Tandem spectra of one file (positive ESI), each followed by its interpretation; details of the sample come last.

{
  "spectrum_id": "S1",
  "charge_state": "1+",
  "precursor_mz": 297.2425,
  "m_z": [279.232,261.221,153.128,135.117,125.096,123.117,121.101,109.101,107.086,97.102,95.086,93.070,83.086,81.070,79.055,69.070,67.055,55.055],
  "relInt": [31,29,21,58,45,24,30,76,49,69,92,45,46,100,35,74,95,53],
  "annotation": ["C18H31O2+ loss of H2O","C18H29O+ loss of 2 H2O","C10H17O+ loss of C8H16O2","C10H15+ loss of C8H18O3","C8H13O+ loss of C10H20O2","C9H15+ loss of C9H18O3","C9H13+ loss of C9H20O3","C8H13+ loss of C10H20O3","C8H11+ loss of C10H22O3","C7H13+","C7H11+","C7H9+","C6H11+","C6H9+","C6H7+","C5H9+","C5H7+","C4H7+"]
}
A weak lead: FA 18:1;O2, C18H34O4, [M+H-H2O]+. Retention 566 s.

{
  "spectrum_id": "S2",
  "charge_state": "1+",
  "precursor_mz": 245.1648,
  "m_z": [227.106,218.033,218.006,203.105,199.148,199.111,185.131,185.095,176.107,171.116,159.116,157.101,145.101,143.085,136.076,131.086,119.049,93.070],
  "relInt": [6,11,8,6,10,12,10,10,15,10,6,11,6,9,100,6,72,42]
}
Formula candidates: C15H21N2O+, score 0.54. If C15H21N2O+: fragments: 176.107 C11H14NO+, 159.116 C12H15+, 145.101 C11H13+, 136.076 C8H10NO+, 131.086 C10H11+, 119.049 C8H7O+, 93.070 C7H9+. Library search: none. Retention 436 s.

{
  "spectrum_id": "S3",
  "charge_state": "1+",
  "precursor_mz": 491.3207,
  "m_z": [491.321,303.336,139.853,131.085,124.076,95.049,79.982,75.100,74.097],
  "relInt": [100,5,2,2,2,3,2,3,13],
  "annotation": ["precursor","","","C10H11+","C7H10NO+","C6H7O+","","","C4H12N+"]
}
Ion formula probably C24H44N4NaO5+. Another ion of the same compound would help confirm this. Retention 197 s.

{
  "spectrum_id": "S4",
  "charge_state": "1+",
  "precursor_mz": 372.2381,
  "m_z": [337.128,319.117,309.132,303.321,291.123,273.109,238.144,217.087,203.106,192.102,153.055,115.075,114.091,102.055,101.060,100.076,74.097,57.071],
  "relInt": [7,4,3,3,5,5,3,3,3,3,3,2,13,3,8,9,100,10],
  "annotation": ["","","","","","","","","","","","","C6H12NO+","","C5H9O2+","C5H10NO+","C4H12N+","C4H9+"]
}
Ion formula probably C19H34NO6+. Retention 213 s.

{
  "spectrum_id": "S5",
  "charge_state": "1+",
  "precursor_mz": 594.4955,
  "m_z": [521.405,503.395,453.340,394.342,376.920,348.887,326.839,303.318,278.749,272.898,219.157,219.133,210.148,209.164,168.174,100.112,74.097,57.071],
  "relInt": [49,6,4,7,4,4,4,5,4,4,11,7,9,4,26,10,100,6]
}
By mass alone: 100.112 C6H14N+, 74.097 C4H12N+. Formula candidates: C32H68NO8+, score 0.11. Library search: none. Retention 392 s.

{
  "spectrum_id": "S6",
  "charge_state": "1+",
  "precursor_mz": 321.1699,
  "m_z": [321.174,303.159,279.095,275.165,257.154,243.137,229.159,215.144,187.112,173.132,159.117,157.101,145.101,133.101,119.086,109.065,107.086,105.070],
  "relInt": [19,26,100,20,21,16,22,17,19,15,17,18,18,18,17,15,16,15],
  "annotation": ["precursor","","","C17H23O3+ loss of CH2O2","C17H21O2+ loss of CH2O2 + H2O","","C16H21O+ loss of C2H4O4","C15H19O+ loss of C3H6O4","C13H15O+ loss of C5H10O4","C13H17+ loss of C5H8O5","C12H15+ loss of C6H10O5","C12H13+ loss of C6H12O5","C11H13+ loss of C7H12O5","C10H13+ loss of C8H12O5","C9H11+","C7H9O+","C8H11+","C8H9+"]
}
Likely formula C18H24O5 ([M+H]+, ion C18H25O5+). Retention 387 s.

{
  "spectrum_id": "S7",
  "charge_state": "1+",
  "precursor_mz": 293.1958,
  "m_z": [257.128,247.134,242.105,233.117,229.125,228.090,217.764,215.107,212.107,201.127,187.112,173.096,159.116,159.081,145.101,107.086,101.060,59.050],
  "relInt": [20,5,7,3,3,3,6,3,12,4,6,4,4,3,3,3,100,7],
  "annotation": ["","","","","","","","","","","","","","","","","C5H9O2+ loss of C9H20O4","C3H7O+"]
}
Likely formula C14H28O6 ([M+H]+, ion C14H29O6+). Retention 319 s.

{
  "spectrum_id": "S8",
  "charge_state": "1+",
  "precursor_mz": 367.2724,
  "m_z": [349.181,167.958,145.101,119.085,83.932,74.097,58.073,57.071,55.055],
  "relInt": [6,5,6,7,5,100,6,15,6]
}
By mass alone: 145.101 C11H13+, 74.097 C4H12N+, 55.055 C4H7+. Formula: undetermined. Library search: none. Retention 505 s.

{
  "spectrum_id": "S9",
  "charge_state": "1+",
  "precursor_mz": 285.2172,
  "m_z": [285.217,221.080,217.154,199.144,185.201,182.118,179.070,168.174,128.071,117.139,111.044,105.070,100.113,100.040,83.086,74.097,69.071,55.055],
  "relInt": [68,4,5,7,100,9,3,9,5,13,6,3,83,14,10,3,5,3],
  "annotation": ["precursor","","C10H21N2O3+ loss of C5H8","C10H19N2O2+ loss of C5H10O","C11H25N2+ loss of C4H4O3","C10H16NO2+ loss of C5H13NO","","C11H22N+ loss of C4H7NO3","C6H10NO2+ loss of C9H19NO","C6H17N2+ loss of C9H12O3","C6H7O2+ loss of C9H22N2O","","C6H14N+ loss of C9H15NO3","C4H6NO2+ loss of C11H23NO","C6H11+","","C5H9+",""]
}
Ion formula probably C15H29N2O3+. Another ion of the same compound would help confirm this. Retention 123 s.

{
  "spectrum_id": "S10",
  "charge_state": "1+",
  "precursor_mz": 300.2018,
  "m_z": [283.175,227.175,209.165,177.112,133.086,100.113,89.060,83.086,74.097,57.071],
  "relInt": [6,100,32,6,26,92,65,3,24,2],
  "annotation": ["C12H27O7+ loss of NH3","","","","C6H13O3+ loss of C6H17NO4","","C4H9O2+","","",""]
}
The ion is C12H30NO7+. Retention 131 s.

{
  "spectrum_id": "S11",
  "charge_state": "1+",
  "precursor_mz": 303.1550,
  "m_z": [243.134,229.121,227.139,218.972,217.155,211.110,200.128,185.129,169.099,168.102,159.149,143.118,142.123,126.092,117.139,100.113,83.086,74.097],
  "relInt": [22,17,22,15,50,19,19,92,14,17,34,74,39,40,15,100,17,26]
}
Mass differences fit C2H4O2 to 243.134, C3H2O3 to 217.155. Formula candidates: C13H23N2O6+, score 0.61. If right, neutral C13H22N2O6, [M+H]+. If C13H23N2O6+: fragments: 243.134 C11H19N2O4+, 217.155 C10H21N2O3+, 200.128 C10H18NO3+, 185.129 C9H17N2O2+, 168.102 C9H14NO2+, 159.149 C8H19N2O+, 143.118 C7H15N2O+, 142.123 C8H16NO+, 126.092 C7H12NO+, 117.139 C6H17N2+, 100.113 C6H14N+, 83.086 C6H11+, 74.097 C4H12N+. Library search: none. Retention 172 s.

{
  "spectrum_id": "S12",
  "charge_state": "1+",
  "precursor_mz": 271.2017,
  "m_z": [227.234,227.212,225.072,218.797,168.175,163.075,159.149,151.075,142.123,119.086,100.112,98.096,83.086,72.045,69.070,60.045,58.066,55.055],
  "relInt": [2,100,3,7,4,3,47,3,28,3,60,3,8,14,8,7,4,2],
  "annotation": ["","C13H27N2O+ loss of CO2","","","","","C8H19N2O+ loss of C6H8O2","","C8H16NO+ loss of C6H11NO2","","C6H14N+ loss of C8H13NO3","","C6H11+ loss of C8H16N2O3","C3H6NO+ loss of C11H21NO2","C5H9+","C2H6NO+","",""]
}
Likely formula C14H26N2O3 ([M+H]+, ion C14H27N2O3+). Retention 113 s.

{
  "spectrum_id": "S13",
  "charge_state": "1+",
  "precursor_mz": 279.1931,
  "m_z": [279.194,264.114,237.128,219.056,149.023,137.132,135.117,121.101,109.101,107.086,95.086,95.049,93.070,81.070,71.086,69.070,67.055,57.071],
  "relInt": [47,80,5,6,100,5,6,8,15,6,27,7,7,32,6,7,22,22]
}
The ion is C15H28NaO3+. Another ion of the same compound would help confirm this. Retention 617 s.

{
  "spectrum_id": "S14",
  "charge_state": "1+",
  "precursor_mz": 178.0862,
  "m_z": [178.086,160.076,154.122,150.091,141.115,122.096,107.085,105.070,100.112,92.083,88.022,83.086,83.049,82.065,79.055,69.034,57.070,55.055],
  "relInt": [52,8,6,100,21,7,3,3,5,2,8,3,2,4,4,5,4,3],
  "annotation": ["precursor","C10H10NO+ loss of H2O","","C9H12NO+ loss of CO","","C8H12N+ loss of C2O2","","","","","","","","","C6H7+ loss of C4H5NO2","C4H5O+ loss of C6H7NO","",""]
}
The ion is C10H12NO2+. A better scan would help confirm this. Retention 164 s.

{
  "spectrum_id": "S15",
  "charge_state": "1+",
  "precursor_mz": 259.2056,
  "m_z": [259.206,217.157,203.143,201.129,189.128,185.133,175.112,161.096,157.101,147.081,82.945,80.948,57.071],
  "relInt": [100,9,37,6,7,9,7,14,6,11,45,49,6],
  "annotation": ["precursor","","C14H19O+ loss of C4H8","C14H17O+ loss of C4H10","C13H17O+ loss of C5H10","C14H17+ loss of C4H10O","C12H15O+ loss of C6H12","C11H13O+ loss of C7H14","C12H13+ loss of C6H14O","C10H11O+ loss of C8H16","","","C4H9+"]
}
The ion is C18H27O+. Retention 636 s.

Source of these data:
Source given for the study: environmental samples
Acquired on: Q Exactive
This injection: method: LC-MS/MS positive mode, Q Exactive; setting: shipboard incubation experiment; material: seawater dissolved organic matter (PPL extract)
Project: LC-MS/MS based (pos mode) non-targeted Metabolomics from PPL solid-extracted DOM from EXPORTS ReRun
